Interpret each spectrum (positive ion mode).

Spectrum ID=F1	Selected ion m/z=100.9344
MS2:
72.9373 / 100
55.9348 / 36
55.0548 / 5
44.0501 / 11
Formula: undetermined. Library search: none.

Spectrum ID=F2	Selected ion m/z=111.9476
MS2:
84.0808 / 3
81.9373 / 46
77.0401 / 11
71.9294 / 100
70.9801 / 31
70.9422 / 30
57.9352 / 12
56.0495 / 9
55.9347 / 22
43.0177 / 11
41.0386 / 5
Reads as inorganic or metal-containing ion. (p = 0.80).

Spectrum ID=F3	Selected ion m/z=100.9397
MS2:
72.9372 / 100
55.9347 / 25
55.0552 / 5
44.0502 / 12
Reads as inorganic or metal-containing ion. (p = 0.80).

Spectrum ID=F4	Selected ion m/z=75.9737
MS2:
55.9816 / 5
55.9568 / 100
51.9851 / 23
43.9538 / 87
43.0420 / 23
Reads as inorganic or metal-containing ion. (p = 0.80).

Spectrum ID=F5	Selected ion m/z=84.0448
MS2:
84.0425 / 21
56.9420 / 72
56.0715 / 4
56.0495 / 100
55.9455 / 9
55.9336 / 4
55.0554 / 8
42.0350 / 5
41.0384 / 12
Tentative composition C4H6NO+. This spectrum alone may not be enough to confirm it. (p = 0.81).
Annotated peaks: 41.0384 C3H5+; 42.0350 C2H4N+; 56.0495 C3H6N+

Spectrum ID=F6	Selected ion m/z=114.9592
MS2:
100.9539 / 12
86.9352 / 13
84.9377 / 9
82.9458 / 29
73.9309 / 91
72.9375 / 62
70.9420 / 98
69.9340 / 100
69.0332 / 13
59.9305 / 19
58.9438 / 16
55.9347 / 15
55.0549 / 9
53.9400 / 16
Reads as inorganic or metal-containing ion. (p = 0.80).

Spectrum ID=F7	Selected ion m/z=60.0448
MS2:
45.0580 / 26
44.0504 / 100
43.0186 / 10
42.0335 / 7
Ion formula C2H6NO+; adduct and structure open.

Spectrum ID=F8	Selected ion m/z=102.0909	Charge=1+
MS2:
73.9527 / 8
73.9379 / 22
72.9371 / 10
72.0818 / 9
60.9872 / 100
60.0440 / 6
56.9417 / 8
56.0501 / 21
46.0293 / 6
Tentative composition C5H12NO+. This spectrum alone may not be enough to confirm it. Some main peaks are unassigned, so the spectrum may be mixed.

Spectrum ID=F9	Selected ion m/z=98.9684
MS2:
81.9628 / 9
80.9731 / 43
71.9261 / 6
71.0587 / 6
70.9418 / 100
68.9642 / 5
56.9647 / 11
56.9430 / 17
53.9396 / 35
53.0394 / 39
Reads as inorganic or metal-containing ion. (p = 0.80).

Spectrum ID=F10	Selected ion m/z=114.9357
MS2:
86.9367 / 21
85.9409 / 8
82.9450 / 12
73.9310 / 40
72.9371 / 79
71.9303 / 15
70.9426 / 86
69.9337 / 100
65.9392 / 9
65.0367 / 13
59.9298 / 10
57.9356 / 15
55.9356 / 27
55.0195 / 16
Reads as inorganic or metal-containing ion. (p = 0.80).

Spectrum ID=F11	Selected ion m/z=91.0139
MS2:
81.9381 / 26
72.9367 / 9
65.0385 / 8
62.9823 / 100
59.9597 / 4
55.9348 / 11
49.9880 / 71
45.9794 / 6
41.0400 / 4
Reads as inorganic or metal-containing ion. (p = 0.80).

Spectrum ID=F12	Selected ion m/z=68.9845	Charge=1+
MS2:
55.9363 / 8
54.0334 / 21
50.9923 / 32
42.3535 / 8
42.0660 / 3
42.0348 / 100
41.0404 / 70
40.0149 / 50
Reads as inorganic or metal-containing ion. A better scan would help confirm this. (p = 0.76).

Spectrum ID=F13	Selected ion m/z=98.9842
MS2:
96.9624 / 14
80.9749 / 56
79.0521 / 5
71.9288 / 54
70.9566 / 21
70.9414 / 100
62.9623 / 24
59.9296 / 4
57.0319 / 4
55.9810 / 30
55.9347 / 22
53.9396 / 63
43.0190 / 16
Reads as inorganic or metal-containing ion. (p = 0.80).

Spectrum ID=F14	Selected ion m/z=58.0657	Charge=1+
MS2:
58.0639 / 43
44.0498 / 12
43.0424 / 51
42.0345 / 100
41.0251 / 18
Tentative composition C3H8N+. (p = 0.72).
Structure candidates, most likely first: 7% Allylamine, C=CCN as [M+H]+; 5% 1-Amino-2-propanol, CC(O)CN as [M+H-H2O]+; 5% Propyleneimine, CC1CN1 as [M+H]+; 4% Azetidine, C1CNC1 as [M+H]+; 79% not listed
Annotated peaks: 42.0345 C2H4N+; 44.0498 C2H6N+; 58.0639 C3H8N+ precursor

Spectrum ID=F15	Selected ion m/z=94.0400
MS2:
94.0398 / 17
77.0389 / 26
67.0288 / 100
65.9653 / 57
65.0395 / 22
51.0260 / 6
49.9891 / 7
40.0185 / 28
Precursor loses HCN to 67.0288. Fragments with one fitting formula: 77.0389 C6H5+, 67.0288 C3H3N2+, 40.0185 C2H2N+. Formula: undetermined. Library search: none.

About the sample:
Organism: Homo sapiens
MS platform: 6545 Q-TOF LC/MS
Title: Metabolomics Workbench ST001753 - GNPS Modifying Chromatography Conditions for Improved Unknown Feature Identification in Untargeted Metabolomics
